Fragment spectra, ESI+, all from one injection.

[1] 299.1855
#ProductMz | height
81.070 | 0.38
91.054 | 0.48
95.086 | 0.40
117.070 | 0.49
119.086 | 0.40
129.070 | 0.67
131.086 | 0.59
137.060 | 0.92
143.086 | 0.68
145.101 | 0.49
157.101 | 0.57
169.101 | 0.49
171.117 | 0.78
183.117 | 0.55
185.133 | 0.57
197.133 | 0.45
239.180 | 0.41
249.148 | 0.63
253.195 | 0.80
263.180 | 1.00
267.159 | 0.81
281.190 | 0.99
Ion formula probably C16H27O5+. RT 9.2 min.
Annotated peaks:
267.159 = C15H23O4+ loss of CH4O
249.148 = C15H21O3+ loss of CH6O2
197.133 = C15H17+
185.133 = C14H17+
183.117 = C14H15+
171.117 = C13H15+
169.101 = C13H13+
157.101 = C12H13+
145.101 = C11H13+
143.086 = C11H11+
137.060 = C8H9O2+
131.086 = C10H11+
129.070 = C10H9+
119.086 = C9H11+
117.070 = C9H9+
95.086 = C7H11+
91.054 = C7H7+
81.070 = C6H9+

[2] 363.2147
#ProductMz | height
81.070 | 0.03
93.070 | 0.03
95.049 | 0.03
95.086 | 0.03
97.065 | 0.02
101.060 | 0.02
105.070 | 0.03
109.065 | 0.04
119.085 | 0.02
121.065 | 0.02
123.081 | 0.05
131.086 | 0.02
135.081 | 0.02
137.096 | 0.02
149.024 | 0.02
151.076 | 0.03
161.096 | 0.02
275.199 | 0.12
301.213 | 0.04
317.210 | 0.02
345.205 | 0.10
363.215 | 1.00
Ion formula probably C19H32NaO5+. RT 9.2 min.
Annotated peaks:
363.215 = C19H32NaO5+ precursor
345.205 = C19H30NaO4+ loss of H2O
301.213 = C18H30NaO2+ loss of CH2O3
275.199 = C16H28NaO2+ loss of C3H4O3
161.096 = C11H13O+
151.076 = C9H11O2+
149.024 = C8H5O3+
137.096 = C9H13O+
135.081 = C9H11O+
131.086 = C10H11+
121.065 = C8H9O+
119.085 = C9H11+
109.065 = C7H9O+
105.070 = C8H9+
101.060 = C5H9O2+
97.065 = C6H9O+
95.086 = C7H11+
95.049 = C6H7O+
93.070 = C7H9+
81.070 = C6H9+

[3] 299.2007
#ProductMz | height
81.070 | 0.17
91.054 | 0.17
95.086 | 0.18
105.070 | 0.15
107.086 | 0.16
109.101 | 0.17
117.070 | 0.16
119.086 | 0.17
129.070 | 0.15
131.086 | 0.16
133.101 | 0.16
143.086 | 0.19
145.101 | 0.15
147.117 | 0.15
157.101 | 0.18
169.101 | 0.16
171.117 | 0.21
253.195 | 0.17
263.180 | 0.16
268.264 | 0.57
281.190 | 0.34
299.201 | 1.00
The ion is C20H27O2+. RT 9.2 min.
Annotated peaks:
299.201 = C20H27O2+ precursor
281.190 = C20H25O+ loss of H2O
263.180 = C20H23+ loss of 2 H2O
253.195 = C19H25+ loss of CH2O2
171.117 = C13H15+
169.101 = C13H13+
157.101 = C12H13+
147.117 = C11H15+
145.101 = C11H13+
143.086 = C11H11+
131.086 = C10H11+
129.070 = C10H9+
119.086 = C9H11+
117.070 = C9H9+
109.101 = C8H13+
107.086 = C8H11+
105.070 = C8H9+
95.086 = C7H11+
91.054 = C7H7+
81.070 = C6H9+

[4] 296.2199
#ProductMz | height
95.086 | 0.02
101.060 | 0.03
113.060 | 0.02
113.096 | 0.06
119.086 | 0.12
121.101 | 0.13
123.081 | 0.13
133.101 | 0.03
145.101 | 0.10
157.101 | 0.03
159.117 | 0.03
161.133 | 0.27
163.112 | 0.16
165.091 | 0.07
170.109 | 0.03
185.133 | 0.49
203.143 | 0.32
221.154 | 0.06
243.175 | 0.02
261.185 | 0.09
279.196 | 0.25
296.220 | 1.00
Small ions: 113.096 C7H13O+, 101.060 C5H9O2+. RT 9.2 min.

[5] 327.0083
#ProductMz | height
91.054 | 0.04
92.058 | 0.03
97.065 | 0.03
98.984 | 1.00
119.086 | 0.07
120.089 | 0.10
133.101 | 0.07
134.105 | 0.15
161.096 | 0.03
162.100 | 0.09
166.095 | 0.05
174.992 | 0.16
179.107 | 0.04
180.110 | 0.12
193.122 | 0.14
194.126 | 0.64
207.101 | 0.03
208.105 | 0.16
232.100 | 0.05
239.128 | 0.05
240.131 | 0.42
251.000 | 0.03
C9H19Cl3O4P+; most likely C9H18Cl3O4P as [M+H]+. No structure assigned. Much of the strong signal is not assigned to this ion. RT 9.2 min.

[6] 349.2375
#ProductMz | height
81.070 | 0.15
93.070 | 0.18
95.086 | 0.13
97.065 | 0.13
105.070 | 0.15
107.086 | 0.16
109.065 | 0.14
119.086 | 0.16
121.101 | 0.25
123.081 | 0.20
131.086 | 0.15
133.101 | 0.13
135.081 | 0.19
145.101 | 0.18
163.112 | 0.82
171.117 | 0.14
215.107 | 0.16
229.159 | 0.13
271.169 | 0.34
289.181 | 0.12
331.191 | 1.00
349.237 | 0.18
The ion is C21H33O4+. RT 9.3 min.
Annotated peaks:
349.237 = C21H33O4+ precursor
289.181 = C18H25O3+ loss of C3H8O
271.169 = C18H23O2+ loss of C3H10O2
229.159 = C16H21O+
171.117 = C13H15+
163.112 = C11H15O+
145.101 = C11H13+
135.081 = C9H11O+
131.086 = C10H11+
119.086 = C9H11+
109.065 = C7H9O+
107.086 = C8H11+
105.070 = C8H9+
97.065 = C6H9O+
95.086 = C7H11+
93.070 = C7H9+
81.070 = C6H9+

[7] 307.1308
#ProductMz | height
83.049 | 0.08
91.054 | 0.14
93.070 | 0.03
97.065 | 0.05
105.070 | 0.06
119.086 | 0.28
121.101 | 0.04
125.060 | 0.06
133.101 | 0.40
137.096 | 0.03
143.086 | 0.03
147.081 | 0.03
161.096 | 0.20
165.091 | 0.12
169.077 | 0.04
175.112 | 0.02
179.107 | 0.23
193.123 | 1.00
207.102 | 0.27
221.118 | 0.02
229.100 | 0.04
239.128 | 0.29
Ion formula probably C14H24ClO5+. Another ion of the same compound would help confirm this. RT 9.3 min.
Annotated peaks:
239.128 = C13H19O4+ loss of CH5ClO
229.100 = C12H18ClO2+ loss of C2H6O3
207.102 = C12H15O3+
193.123 = C12H17O2+
179.107 = C11H15O2+
165.091 = C10H13O2+
161.096 = C11H13O+
125.060 = C7H9O2+
119.086 = C9H11+
105.070 = C8H9+
97.065 = C6H9O+
91.054 = C7H7+
83.049 = C5H7O+

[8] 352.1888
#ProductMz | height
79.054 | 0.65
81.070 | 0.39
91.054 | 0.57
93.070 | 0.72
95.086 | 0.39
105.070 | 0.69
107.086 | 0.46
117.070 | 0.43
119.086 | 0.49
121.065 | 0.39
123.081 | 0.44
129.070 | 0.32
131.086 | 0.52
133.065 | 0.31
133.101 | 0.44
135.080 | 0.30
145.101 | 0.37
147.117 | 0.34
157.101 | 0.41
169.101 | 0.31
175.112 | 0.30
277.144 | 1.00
Small ions: 169.101 C13H13+, 157.101 C12H13+, 147.117 C11H15+, 145.101 C11H13+, 135.080 C9H11O+, 131.086 C10H11+, 129.070 C10H9+, 121.065 C8H9O+, 119.086 C9H11+, 117.070 C9H9+, 107.086 C8H11+, 105.070 C8H9+, 95.086 C7H11+, 93.070 C7H9+, 91.054 C7H7+, 81.070 C6H9+, 79.054 C6H7+. Often a marker: 91.054 (benzyl or tropylium); isomers are possible. Tentative formulas, best first: C15H31NO6P+ (100% of fragment height). RT 9.3 min.

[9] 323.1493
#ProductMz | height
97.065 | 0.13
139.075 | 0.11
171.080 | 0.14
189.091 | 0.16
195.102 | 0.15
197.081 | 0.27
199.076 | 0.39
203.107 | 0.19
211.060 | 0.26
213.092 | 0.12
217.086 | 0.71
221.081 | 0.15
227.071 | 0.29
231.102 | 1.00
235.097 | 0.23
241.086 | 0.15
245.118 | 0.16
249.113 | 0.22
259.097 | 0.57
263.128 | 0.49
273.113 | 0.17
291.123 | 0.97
Tentatively COC(=O)CCC(C)=CCC1=C(C)C(=O)C(OC)=C(OC)C1=O or a related isomer (C17H22O6, [M+H]+). RT 9.4 min.
Candidates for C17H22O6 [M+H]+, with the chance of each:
COC(=O)CCC(C)=CCC1=C(C)C(=O)C(OC)=C(OC)C1=O, p=0.35
COC(=O)C1CCC(C2=C(C)C(=O)C(OC)=C(OC)C2=O)CC1, p=0.03
none of these, p=0.62
Annotated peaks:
291.123 = C16H19O5+ loss of CH4O
273.113 = C16H17O4+ loss of CH6O2
263.128 = C15H19O4+ loss of C2H4O2
259.097 = C15H15O4+ loss of C2H8O2
249.113 = C14H17O4+ loss of C3H6O2
245.118 = C15H17O3+ loss of C2H6O3
241.086 = C15H13O3+ loss of C2H10O3
235.097 = C13H15O4+ loss of C4H8O2
231.102 = C14H15O3+ loss of C3H8O3
227.071 = C14H11O3+ loss of C3H12O3
221.081 = C12H13O4+
217.086 = C13H13O3+
213.092 = C14H13O2+
211.060 = C10H11O5+
203.107 = C13H15O2+
197.081 = C10H13O4+
195.102 = C11H15O3+
189.091 = C12H13O2+
171.080 = C12H11O+
139.075 = C8H11O2+
97.065 = C6H9O+

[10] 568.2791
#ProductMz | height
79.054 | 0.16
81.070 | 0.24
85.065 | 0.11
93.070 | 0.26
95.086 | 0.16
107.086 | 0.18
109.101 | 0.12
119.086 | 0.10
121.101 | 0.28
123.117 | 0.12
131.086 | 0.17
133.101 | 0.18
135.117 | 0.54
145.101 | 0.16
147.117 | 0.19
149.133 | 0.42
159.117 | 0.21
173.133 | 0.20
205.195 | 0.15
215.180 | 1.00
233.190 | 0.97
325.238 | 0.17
Tentatively the lipid SQMG 16:3 (C25H42O11S, [M+NH4]+). RT 9.4 min.
Annotated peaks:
325.238 = C19H33O4+
233.190 = C16H25O+
215.180 = C16H23+
205.195 = C15H25+
173.133 = C13H17+
159.117 = C12H15+
149.133 = C11H17+
147.117 = C11H15+
145.101 = C11H13+
135.117 = C10H15+
131.086 = C10H11+
123.117 = C9H15+
119.086 = C9H11+
109.101 = C8H13+
107.086 = C8H11+
95.086 = C7H11+
93.070 = C7H9+
85.065 = C5H9O+
81.070 = C6H9+
79.054 = C6H7+

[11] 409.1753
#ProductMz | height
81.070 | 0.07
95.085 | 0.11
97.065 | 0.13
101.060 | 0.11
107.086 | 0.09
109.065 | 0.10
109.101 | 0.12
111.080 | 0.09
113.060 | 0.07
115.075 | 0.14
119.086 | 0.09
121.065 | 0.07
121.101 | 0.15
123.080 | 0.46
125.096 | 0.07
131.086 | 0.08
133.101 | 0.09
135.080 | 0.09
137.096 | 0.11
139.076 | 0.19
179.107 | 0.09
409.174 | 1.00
Small ions: 139.076 C8H11O2+, 137.096 C9H13O+, 135.080 C9H11O+, 131.086 C10H11+, 125.096 C8H13O+, 121.065 C8H9O+, 119.086 C9H11+, 115.075 C6H11O2+, 113.060 C6H9O2+, 111.080 C7H11O+, 109.101 C8H13+, 109.065 C7H9O+, 107.086 C8H11+, 101.060 C5H9O2+, 97.065 C6H9O+, 95.085 C7H11+, 81.070 C6H9+. Tentative formulas, best first: C23H25N2O5+ (100% of fragment height). RT 9.4 min.

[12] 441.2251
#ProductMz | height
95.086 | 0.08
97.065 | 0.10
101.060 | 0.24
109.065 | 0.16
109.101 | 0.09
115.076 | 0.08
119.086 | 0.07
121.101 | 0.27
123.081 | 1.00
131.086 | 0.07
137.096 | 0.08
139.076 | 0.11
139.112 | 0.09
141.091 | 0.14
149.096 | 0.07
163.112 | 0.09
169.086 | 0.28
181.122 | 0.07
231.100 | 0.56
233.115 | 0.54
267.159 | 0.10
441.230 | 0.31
C24H34NaO6+; most likely C24H34O6 as [M+Na]+. No structure assigned. RT 9.5 min.
Annotated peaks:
441.230 = C24H34NaO6+ precursor
267.159 = C15H23O4+
233.115 = C12H18NaO3+
231.100 = C12H16NaO3+
181.122 = C11H17O2+
169.086 = C9H13O3+
163.112 = C11H15O+
149.096 = C10H13O+
141.091 = C8H13O2+
139.112 = C9H15O+
139.076 = C8H11O2+
137.096 = C9H13O+
131.086 = C10H11+
119.086 = C9H11+
115.076 = C6H11O2+
109.101 = C8H13+
109.065 = C7H9O+
101.060 = C5H9O2+
97.065 = C6H9O+
95.086 = C7H11+

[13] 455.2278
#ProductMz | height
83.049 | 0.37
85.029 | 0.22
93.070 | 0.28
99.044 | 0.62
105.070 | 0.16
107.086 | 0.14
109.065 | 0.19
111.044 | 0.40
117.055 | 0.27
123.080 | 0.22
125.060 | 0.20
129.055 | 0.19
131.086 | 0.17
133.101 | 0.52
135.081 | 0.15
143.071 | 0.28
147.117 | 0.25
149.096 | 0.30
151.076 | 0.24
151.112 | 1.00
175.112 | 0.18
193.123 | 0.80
Ion formula probably C23H35O9+. RT 9.5 min.
Annotated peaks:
193.123 = C12H17O2+
175.112 = C12H15O+
151.112 = C10H15O+
151.076 = C9H11O2+
149.096 = C10H13O+
147.117 = C11H15+
143.071 = C7H11O3+
135.081 = C9H11O+
131.086 = C10H11+
129.055 = C6H9O3+
125.060 = C7H9O2+
117.055 = C5H9O3+
111.044 = C6H7O2+
109.065 = C7H9O+
107.086 = C8H11+
105.070 = C8H9+
99.044 = C5H7O2+
93.070 = C7H9+
85.029 = C4H5O2+
83.049 = C5H7O+

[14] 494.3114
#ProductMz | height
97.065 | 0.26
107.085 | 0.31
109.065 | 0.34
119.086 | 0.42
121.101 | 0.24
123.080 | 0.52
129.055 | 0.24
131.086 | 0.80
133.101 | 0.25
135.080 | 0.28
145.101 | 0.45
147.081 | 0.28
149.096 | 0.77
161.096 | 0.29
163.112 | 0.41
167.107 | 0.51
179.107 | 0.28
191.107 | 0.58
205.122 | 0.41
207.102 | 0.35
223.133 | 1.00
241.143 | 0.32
Ion formula probably C27H44NO7+. RT 9.5 min.
Annotated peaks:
241.143 = C13H21O4+
223.133 = C13H19O3+
207.102 = C12H15O3+
205.122 = C13H17O2+
191.107 = C12H15O2+
179.107 = C11H15O2+
167.107 = C10H15O2+
163.112 = C11H15O+
161.096 = C11H13O+
149.096 = C10H13O+
147.081 = C10H11O+
145.101 = C11H13+
135.080 = C9H11O+
131.086 = C10H11+
129.055 = C6H9O3+
119.086 = C9H11+
109.065 = C7H9O+
107.085 = C8H11+
97.065 = C6H9O+

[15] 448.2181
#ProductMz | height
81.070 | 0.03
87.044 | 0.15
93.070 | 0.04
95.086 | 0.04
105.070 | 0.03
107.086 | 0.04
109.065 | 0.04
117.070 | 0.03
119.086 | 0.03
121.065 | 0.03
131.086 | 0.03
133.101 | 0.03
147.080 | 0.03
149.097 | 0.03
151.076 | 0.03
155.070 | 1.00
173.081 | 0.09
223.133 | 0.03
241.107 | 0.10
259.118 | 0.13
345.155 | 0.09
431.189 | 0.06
Tentatively CC1CC(=O)OC(C)CC(=O)OC(C)CC(=O)OC(C)CC(=O)OC(C)CC(=O)O1 (C20H30O10, [M+NH4]+). RT 9.5 min.
Candidates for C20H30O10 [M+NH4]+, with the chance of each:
CC1CC(=O)OC(C)CC(=O)OC(C)CC(=O)OC(C)CC(=O)OC(C)CC(=O)O1, p=0.62
CCC1OC(=O)C(CC)OC(=O)C(CC)OC(=O)C(CC)OC(=O)C(CC)OC1=O, p=0.03
none of these, p=0.35
Annotated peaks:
345.155 = C16H25O8+
259.118 = C12H19O6+
241.107 = C12H17O5+
173.081 = C8H13O4+
155.070 = C8H11O3+
87.044 = C4H7O2+

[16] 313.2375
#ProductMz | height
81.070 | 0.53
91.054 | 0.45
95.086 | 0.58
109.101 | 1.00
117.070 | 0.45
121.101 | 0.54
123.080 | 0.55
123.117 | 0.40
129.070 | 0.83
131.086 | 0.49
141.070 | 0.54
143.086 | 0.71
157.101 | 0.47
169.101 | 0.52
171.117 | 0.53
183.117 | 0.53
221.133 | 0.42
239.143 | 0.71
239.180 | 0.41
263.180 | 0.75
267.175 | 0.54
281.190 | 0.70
Ion formula probably C18H33O4+. RT 9.5 min.
Annotated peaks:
171.117 = C13H15+
169.101 = C13H13+
157.101 = C12H13+
143.086 = C11H11+
141.070 = C11H9+
131.086 = C10H11+
129.070 = C10H9+
123.117 = C9H15+
117.070 = C9H9+
109.101 = C8H13+
95.086 = C7H11+
91.054 = C7H7+
81.070 = C6H9+

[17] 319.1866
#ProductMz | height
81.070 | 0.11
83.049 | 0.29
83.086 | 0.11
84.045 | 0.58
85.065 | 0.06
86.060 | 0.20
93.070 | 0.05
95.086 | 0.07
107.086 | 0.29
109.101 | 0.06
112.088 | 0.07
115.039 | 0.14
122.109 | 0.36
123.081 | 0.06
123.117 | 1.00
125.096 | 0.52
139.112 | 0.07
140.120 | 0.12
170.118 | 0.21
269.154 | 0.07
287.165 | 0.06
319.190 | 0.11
Tentative formulas, best first: C14H27N2O6+ (94% of fragment height). The first would be C14H26N2O6 as [M+H]+. Assuming C14H27N2O6+: fragments: 170.118 C9H16NO2+, 139.112 C9H15O+, 125.096 C8H13O+, 123.117 C9H15+, 115.039 C5H7O3+, 109.101 C8H13+, 107.086 C8H11+, 95.086 C7H11+, 93.070 C7H9+, 86.060 C4H8NO+, 85.065 C5H9O+, 84.045 C4H6NO+, 83.086 C6H11+, 83.049 C5H7O+, 81.070 C6H9+. RT 9.7 min.

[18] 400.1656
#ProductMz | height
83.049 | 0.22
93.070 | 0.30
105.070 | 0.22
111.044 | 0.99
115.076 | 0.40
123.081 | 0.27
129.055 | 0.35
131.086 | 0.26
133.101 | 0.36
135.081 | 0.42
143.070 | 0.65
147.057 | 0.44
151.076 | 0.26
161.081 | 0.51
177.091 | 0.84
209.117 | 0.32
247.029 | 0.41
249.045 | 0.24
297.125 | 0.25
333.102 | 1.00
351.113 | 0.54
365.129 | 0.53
Mass differences fit H2O + NH3 to 365.129. Tentative formulas, best first: C15H32NO7P2+ (92% of fragment height). Assuming C15H32NO7P2+: assigned ions: 365.129 C15H27O6P2+, 351.113 C14H25O6P2+, 333.102 C14H23O5P2+, 297.125 C15H22O4P+, 209.117 C12H17O3+, 177.091 C11H13O2+, 161.081 C7H13O4+, 151.076 C9H11O2+, 143.070 C7H11O3+, 135.081 C9H11O+, 131.086 C10H11+, 129.055 C6H9O3+, 115.076 C6H11O2+, 111.044 C6H7O2+, 105.070 C8H9+, 93.070 C7H9+, 83.049 C5H7O+. RT 9.7 min.

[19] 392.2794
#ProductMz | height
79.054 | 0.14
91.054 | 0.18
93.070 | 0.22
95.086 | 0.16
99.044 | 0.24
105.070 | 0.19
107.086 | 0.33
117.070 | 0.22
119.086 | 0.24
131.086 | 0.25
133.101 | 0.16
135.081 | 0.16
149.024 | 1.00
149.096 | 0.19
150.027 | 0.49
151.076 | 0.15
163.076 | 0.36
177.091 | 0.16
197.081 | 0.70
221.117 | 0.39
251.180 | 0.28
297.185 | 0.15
Ion formula probably C23H38NO4+. RT 9.7 min.
Annotated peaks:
297.185 = C20H25O2+ loss of C3H13NO2
221.117 = C13H17O3+
197.081 = C10H13O4+
177.091 = C11H13O2+
163.076 = C10H11O2+
151.076 = C9H11O2+
149.096 = C10H13O+
149.024 = C8H5O3+
135.081 = C9H11O+
131.086 = C10H11+
119.086 = C9H11+
117.070 = C9H9+
107.086 = C8H11+
105.070 = C8H9+
99.044 = C5H7O2+
95.086 = C7H11+
93.070 = C7H9+
91.054 = C7H7+
79.054 = C6H7+

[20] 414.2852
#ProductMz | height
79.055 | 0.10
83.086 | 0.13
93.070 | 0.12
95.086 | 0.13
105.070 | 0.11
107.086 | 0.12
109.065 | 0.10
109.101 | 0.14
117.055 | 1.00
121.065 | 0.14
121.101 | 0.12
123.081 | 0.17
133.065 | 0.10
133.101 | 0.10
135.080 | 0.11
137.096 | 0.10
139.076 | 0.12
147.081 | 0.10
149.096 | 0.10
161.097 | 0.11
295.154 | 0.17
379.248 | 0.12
Ion formula probably C22H40NO6+. RT 9.7 min.
Annotated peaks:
379.248 = C22H35O5+ loss of H2O + NH3
161.097 = C11H13O+
149.096 = C10H13O+
147.081 = C10H11O+
139.076 = C8H11O2+
137.096 = C9H13O+
135.080 = C9H11O+
133.065 = C9H9O+
121.065 = C8H9O+
117.055 = C5H9O3+
109.101 = C8H13+
109.065 = C7H9O+
107.086 = C8H11+
105.070 = C8H9+
95.086 = C7H11+
93.070 = C7H9+
83.086 = C6H11+
79.055 = C6H7+

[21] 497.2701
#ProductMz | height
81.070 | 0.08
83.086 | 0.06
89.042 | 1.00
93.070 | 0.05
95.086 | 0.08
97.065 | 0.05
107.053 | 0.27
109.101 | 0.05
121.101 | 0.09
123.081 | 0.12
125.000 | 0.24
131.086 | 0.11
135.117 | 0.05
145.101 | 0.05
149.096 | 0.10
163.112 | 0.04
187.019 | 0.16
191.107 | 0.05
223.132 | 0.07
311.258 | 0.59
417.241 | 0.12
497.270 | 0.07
Small ions: 149.096 C10H13O+, 145.101 C11H13+, 131.086 C10H11+, 95.086 C7H11+, 83.086 C6H11+, 81.070 C6H9+. Tentative formulas, best first: C28H42NaO4S+ (96% of fragment height). RT 9.7 min.

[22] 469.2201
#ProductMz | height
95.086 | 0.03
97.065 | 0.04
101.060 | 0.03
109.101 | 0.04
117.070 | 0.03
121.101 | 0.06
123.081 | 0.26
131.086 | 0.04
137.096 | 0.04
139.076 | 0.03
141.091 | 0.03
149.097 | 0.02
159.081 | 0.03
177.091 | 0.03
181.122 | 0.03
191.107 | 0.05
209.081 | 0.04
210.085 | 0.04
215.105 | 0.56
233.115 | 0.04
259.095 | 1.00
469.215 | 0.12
C25H34NaO7+; most likely C25H34O7 as [M+Na]+. No structure assigned. Another ion of the same compound would help confirm this. RT 9.7 min.
Annotated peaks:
469.215 = C25H34NaO7+ precursor
259.095 = C13H16NaO4+
233.115 = C12H18NaO3+
215.105 = C12H16NaO2+
191.107 = C12H15O2+
137.096 = C9H13O+

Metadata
Species: Pseudo-nitzschia cuspidata
Acquired on: Q Exactive
Sample: method: Q Exactive; treatment: jasmonic acid
Data set: 220420 PcuspJA EnvMetabOrbi
Keywords: Ocean
Accession: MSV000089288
